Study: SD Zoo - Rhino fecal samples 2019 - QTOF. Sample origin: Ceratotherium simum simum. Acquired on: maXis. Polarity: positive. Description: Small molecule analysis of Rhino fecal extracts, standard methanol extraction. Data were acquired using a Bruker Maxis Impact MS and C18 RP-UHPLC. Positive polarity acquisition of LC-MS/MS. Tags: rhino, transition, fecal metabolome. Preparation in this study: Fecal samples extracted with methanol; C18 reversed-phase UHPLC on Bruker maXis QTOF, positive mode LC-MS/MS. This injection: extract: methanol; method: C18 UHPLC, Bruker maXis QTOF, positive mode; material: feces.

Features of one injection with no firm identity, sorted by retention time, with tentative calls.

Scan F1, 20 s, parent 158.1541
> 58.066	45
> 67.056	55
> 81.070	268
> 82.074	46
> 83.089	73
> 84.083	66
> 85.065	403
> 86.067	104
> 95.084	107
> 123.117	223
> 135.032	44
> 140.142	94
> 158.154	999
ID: Tentatively 2,2,6,6-Tetramethyl-4-piperidinol, CC1(C)CC(O)CC(C)(C)N1 (C9H19NO, [M+H]+). Confidence 0.52.
Peak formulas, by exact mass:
  58.066 = C3H8N+
  81.070 = C6H9+ loss of C3H11NO
  85.065 = C5H9O+ loss of C4H11N
  95.084 = C7H11+ loss of C2H9NO
  123.117 = C9H15+ loss of H2O + NH3
  158.154 = precursor
Candidates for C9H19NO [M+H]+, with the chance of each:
  2,2,6,6-Tetramethyl-4-piperidinol, CC1(C)CC(O)CC(C)(C)N1 (0.52)
  6-ethyl-2,2-dimethylpiperidin-4-ol, CCC1CC(O)CC(C)(C)N1 (0.06)
  5-amino-1,3,3-trimethylcyclohexan-1-ol, CC1(C)CC(N)CC(C)(O)C1 (0.03)
  not listed (0.39)

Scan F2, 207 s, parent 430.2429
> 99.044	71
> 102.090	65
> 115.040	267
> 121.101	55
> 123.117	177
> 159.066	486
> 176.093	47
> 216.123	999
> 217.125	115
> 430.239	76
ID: [M+H]+ of C21H35NO8, probably COC(=O)CCC(=O)OCCN1C(C)(C)CC(OC(=O)CCC(=O)OC)CC1(C)C. Class: Carboxylic acids and derivatives. Confidence 0.78.
Peak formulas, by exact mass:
  99.044 = C5H7O2+
  115.040 = C5H7O3+
  121.101 = C9H13+
  123.117 = C9H15+
  159.066 = C7H11O4+
  176.093 = C7H14NO4+
  216.123 = C10H18NO4+
  430.239 = precursor
Candidates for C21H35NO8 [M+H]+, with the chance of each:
  COC(=O)CCC(=O)OCCN1C(C)(C)CC(OC(=O)CCC(=O)OC)CC1(C)C (0.78)
  not listed (0.22)

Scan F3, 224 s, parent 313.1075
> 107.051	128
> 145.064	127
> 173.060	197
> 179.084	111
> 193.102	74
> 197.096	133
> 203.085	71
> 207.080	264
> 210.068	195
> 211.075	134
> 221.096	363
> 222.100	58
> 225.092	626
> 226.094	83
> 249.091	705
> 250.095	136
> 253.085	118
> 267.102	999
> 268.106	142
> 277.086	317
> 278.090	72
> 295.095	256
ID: Ion C18H17O5+, likely [M+H]+ of C18H16O5; structure open. Confidence 0.90.
Peak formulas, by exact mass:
  145.064 = C10H9O+
  173.060 = C11H9O2+
  193.102 = C15H13+
  197.096 = C14H13O+
  203.085 = C16H11+
  207.080 = C15H11O+
  211.075 = C14H11O2+
  221.096 = C16H13O+ loss of C2H4O4
  225.092 = C15H13O2+ loss of C3H4O3
  249.091 = C17H13O2+ loss of CH2O2 + H2O
  253.085 = C16H13O3+ loss of C2H4O2
  267.102 = C17H15O3+ loss of CH2O2
  277.086 = C18H13O3+ loss of 2 H2O
  295.095 = C18H15O4+ loss of H2O

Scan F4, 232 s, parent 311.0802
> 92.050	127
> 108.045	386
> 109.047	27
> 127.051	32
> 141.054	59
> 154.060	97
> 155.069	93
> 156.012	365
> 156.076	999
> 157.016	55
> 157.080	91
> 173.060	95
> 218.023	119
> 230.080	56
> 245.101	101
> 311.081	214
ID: [M+H]+ of C12H14N4O4S, probably Sulfadimethoxine, COc1cc(NS(=O)(=O)c2ccc(N)cc2)nc(OC)n1. Class: Benzene and substituted derivatives. Confidence 0.79.
Peak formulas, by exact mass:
  92.050 = C6H6N+
  108.045 = C6H6NO+
  141.054 = C7H9O3+
  154.060 = C6H8N3O2+
  156.012 = C6H6NO2S+
  156.076 = C6H10N3O2+
  218.023 = C6H8N3O4S+ loss of C6H7N
  311.081 = precursor
Candidates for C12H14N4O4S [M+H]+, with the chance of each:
  Sulfadimethoxine, COc1cc(NS(=O)(=O)c2ccc(N)cc2)nc(OC)n1 (0.79)
  sulphamoprine, COc1cc(OC)nc(NS(=O)(=O)c2ccc(N)cc2)n1 (0.09)
  Sulfadoxine, COc1ncnc(NS(=O)(=O)c2ccc(N)cc2)c1OC (0.05)
  not listed (0.07)

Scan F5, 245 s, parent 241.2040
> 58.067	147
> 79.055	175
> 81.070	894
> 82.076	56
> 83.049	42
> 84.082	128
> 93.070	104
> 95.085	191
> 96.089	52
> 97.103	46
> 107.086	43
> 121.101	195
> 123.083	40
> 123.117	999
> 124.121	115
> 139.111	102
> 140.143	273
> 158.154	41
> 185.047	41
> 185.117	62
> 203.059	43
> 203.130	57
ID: Low-mass fragments fit 140.143 C9H18N+, 84.082 C5H10N+. Formula candidates: C12H25N4O+ (score 0.13, explains 75%). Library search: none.

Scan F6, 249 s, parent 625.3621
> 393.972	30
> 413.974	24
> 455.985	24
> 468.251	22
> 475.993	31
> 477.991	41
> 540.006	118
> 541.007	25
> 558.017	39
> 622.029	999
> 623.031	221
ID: Composition C34H49N4O7+; not identified further. A better scan would help confirm this. Some main peaks are unassigned, so the spectrum may be mixed.

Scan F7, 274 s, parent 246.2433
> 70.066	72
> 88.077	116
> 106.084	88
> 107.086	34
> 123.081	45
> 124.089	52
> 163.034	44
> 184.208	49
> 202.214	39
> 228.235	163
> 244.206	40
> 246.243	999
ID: Composition C14H32NO2+; not identified further. A better scan would help confirm this.

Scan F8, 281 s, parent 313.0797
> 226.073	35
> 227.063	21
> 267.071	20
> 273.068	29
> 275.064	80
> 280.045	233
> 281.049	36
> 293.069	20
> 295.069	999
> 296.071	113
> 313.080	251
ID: [M+H]+ of C14H11F3N2O3, probably 5-Hydroxyflunixin, Cc1c(Nc2ncc(O)cc2C(=O)O)cccc1C(F)(F)F. Class: Benzene and substituted derivatives. Confidence 0.90.
Peak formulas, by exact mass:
  295.069 = C14H10F3N2O2+ loss of H2O
  313.080 = precursor
Candidates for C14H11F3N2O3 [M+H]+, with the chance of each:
  5-Hydroxyflunixin, Cc1c(Nc2ncc(O)cc2C(=O)O)cccc1C(F)(F)F (0.90)
  not listed (0.10)

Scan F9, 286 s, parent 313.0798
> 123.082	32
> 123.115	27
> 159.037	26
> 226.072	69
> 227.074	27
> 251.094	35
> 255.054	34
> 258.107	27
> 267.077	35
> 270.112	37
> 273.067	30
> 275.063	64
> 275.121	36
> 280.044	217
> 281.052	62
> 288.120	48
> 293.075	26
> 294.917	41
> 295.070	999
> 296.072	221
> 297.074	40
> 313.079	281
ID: [M+H]+ of C14H11F3N2O3, probably 5-Hydroxyflunixin, Cc1c(Nc2ncc(O)cc2C(=O)O)cccc1C(F)(F)F. Confidence 0.88.
Peak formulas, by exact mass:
  281.052 = C13H8F3N2O2+ loss of CH4O
  295.070 = C14H10F3N2O2+ loss of H2O
  313.079 = precursor
Candidates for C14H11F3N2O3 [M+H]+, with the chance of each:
  5-Hydroxyflunixin, Cc1c(Nc2ncc(O)cc2C(=O)O)cccc1C(F)(F)F (0.88)
  not listed (0.12)

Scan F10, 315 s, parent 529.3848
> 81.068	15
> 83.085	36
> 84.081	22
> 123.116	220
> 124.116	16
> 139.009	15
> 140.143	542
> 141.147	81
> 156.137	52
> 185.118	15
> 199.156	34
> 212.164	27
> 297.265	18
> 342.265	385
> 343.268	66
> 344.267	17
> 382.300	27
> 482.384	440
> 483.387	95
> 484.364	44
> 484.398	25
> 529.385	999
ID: Tentative composition C28H53N2O7+. Confidence 0.58.
Peak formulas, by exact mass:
  83.085 = C6H11+
  84.081 = C5H10N+
  123.116 = C9H15+
  140.143 = C9H18N+
  212.164 = C12H22NO2+
  342.265 = C19H36NO4+
  484.364 = C27H50NO6+ loss of CH3NO
  529.385 = precursor

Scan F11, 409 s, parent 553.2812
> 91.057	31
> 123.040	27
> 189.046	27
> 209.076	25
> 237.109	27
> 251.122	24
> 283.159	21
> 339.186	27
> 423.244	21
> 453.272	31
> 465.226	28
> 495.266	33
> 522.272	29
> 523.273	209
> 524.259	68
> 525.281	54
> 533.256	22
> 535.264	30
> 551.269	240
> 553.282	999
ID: Tentative composition C30H42NaO8+. A better scan would help confirm this.

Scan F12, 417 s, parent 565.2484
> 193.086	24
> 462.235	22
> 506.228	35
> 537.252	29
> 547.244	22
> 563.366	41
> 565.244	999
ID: Tentative composition C33H33N4O5+. A better scan would help confirm this. Confidence 0.68.
Peak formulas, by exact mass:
  193.086 = C11H13O3+
  537.252 = C32H33N4O4+ loss of CO
  565.244 = precursor

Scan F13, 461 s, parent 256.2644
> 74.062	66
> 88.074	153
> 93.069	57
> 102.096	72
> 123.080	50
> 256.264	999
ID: Composition C16H34NO+; not identified further. A better scan would help confirm this.

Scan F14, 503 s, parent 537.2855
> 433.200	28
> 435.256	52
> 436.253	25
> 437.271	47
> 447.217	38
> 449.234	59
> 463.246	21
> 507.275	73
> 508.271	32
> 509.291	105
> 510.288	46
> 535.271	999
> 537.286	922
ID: Tentative composition C33H37N4O3+. A better scan would help confirm this.

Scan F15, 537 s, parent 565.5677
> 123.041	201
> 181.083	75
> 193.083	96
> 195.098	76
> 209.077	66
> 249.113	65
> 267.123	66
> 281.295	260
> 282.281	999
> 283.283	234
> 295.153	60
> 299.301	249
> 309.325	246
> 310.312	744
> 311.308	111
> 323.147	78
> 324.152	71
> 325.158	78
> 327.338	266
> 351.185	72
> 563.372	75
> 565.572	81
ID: Ion C36H73N2O2+, likely [M+H]+ of C36H72N2O2; structure open. A better scan would help confirm this. Confidence 0.74.
Peak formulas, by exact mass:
  281.295 = C18H37N2+
  282.281 = C18H36NO+
  309.325 = C20H41N2+
  310.312 = C20H40NO+
  311.308 = C19H39N2O+
  327.338 = C20H43N2O+
  565.572 = precursor
Candidates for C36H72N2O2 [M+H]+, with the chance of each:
  N-[2-(hexadecanoylamino)ethyl]octadecanamide, CCCCCCCCCCCCCCCCCC(=O)NCCNC(=O)CCCCCCCCCCCCCCC (0.22)
  N-[4-(hexadecanoylamino)butyl]hexadecanamide, CCCCCCCCCCCCCCCC(=O)NCCCCNC(=O)CCCCCCCCCCCCCCC (0.09)
  not listed (0.69)

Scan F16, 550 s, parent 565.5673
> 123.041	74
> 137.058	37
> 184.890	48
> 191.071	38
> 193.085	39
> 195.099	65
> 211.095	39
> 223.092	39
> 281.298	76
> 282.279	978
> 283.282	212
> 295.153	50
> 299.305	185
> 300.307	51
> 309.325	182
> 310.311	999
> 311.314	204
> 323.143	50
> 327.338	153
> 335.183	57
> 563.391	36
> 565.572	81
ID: Tentative composition C36H73N2O2+. A better scan would help confirm this. Confidence 0.81.
Peak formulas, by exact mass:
  282.279 = C18H36NO+
  299.305 = C18H39N2O+
  309.325 = C20H41N2+
  310.311 = C20H40NO+
  327.338 = C20H43N2O+
  565.572 = precursor
Candidates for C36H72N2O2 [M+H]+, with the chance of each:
  N-[2-(hexadecanoylamino)ethyl]octadecanamide, CCCCCCCCCCCCCCCCCC(=O)NCCNC(=O)CCCCCCCCCCCCCCC (0.13)
  N-[4-(hexadecanoylamino)butyl]hexadecanamide, CCCCCCCCCCCCCCCC(=O)NCCCCNC(=O)CCCCCCCCCCCCCCC (0.10)
  not listed (0.77)

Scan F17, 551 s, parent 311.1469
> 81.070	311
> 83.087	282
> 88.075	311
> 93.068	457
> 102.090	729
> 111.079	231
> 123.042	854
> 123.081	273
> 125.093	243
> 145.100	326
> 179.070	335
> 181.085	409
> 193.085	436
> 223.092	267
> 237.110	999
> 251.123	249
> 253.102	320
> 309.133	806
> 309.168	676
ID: Tentative composition C14H24NaO6+. A better scan would help confirm this. Confidence 0.81.
Peak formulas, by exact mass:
  81.070 = C6H9+
  111.079 = C5H12NaO+
  123.081 = C8H11O+
  125.093 = C6H14NaO+
  145.100 = C11H13+
  193.085 = C11H13O3+

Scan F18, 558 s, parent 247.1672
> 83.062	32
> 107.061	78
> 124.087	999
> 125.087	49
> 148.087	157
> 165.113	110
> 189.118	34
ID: Tentative composition C12H19N6+. Confidence 0.74.
Peak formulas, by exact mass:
  107.061 = C6H7N2+
  124.087 = C6H10N3+
  148.087 = C8H10N3+ loss of C4H9N3
  165.113 = C8H13N4+ loss of C4H6N2

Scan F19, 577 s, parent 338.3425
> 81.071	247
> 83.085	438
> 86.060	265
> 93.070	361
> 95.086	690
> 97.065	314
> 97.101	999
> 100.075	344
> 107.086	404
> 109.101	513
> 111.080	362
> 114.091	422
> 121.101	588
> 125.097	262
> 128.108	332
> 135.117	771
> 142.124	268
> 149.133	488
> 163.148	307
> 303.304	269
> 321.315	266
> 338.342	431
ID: Ion C22H44NO+, likely [M+H]+ of C22H43NO; structure open. Class: Fatty Acyls. Confidence 0.95.
Peak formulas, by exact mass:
  81.071 = C6H9+
  83.085 = C6H11+
  86.060 = C4H8NO+
  93.070 = C7H9+
  95.086 = C7H11+
  97.065 = C6H9O+
  97.101 = C7H13+
  100.075 = C5H10NO+
  107.086 = C8H11+
  109.101 = C8H13+
  111.080 = C7H11O+
  114.091 = C6H12NO+
  121.101 = C9H13+
  125.097 = C8H13O+
  128.108 = C7H14NO+
  135.117 = C10H15+
  142.124 = C8H16NO+
  149.133 = C11H17+
  163.148 = C12H19+
  303.304 = C22H39+ loss of H2O + NH3
  321.315 = C22H41O+ loss of NH3
  338.342 = precursor

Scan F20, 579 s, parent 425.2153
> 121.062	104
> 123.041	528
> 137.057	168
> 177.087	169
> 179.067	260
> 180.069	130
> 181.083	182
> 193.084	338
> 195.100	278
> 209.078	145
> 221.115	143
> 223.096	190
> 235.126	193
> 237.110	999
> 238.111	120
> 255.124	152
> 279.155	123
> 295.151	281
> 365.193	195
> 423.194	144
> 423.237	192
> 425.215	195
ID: Ion C20H34NaO8+, likely [M+Na]+ of C20H34O8; structure open. Confidence 0.85.
Peak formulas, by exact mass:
  121.062 = C6H10NaO+
  137.057 = C6H10NaO2+
  179.067 = C8H12NaO3+
  181.083 = C8H14NaO3+
  193.084 = C9H14NaO3+
  195.100 = C9H16NaO3+
  209.078 = C9H14NaO4+
  221.115 = C11H18NaO3+
  223.096 = C12H15O4+
  255.124 = C13H19O5+
  279.155 = C14H24NaO4+
  295.151 = C14H24NaO5+
  365.193 = C18H30NaO6+ loss of C2H4O2
  425.215 = precursor

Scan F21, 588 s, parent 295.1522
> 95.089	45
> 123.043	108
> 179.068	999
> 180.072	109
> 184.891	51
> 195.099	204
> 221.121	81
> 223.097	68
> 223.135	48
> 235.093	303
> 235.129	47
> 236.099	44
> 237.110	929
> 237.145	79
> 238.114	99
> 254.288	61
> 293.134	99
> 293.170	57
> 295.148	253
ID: Tentative composition C14H24NaO5+. Confidence 0.80.
Peak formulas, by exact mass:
  179.068 = C8H12NaO3+
  195.099 = C9H16NaO3+
  223.135 = C13H19O3+ loss of CH5NaO2
  235.093 = C11H16NaO4+ loss of C3H8O
  235.129 = C12H20NaO3+ loss of C2H4O2
  237.145 = C12H22NaO3+ loss of C2H2O2
  295.148 = precursor
Candidates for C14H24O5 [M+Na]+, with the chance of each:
  1,2-bis[(4S)-2,2-dimethyl-1,3-dioxolan-4-yl]but-3-en-2-ol, C=CC(O)(CC1COC(C)(C)O1)C1COC(C)(C)O1 (0.16)
  not listed (0.84)

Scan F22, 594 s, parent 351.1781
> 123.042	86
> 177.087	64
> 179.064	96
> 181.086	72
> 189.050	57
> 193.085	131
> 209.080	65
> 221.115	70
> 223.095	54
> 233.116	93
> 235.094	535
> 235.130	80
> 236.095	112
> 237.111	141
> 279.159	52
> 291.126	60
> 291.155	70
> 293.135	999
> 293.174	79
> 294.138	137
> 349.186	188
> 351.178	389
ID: Ion C17H28NaO6+, likely [M+Na]+ of C17H28O6; structure open. Confidence 0.82.
Peak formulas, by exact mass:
  177.087 = C9H14NaO2+
  181.086 = C10H13O3+
  221.115 = C11H18NaO3+
  235.094 = C11H16NaO4+
  235.130 = C12H20NaO3+
  291.155 = C15H24NaO4+ loss of C2H4O2
  293.135 = C14H22NaO5+ loss of C3H6O
  351.178 = precursor
